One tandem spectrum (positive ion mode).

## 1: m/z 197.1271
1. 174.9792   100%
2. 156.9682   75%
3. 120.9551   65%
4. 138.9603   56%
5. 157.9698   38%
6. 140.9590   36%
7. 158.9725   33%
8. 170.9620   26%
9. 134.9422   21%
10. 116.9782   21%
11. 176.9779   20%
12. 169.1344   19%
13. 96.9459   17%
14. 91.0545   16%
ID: Fragments with one fitting formula: 91.0545 C7H7+. Possible markers: 91.0545 (benzyl or tropylium). RT 0.7 min.

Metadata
Instrument: maXis
Method: C18 reversed phase, positive mode, maXis Impact
Run type: blank
Study: Metabolome vs Metagenome Project
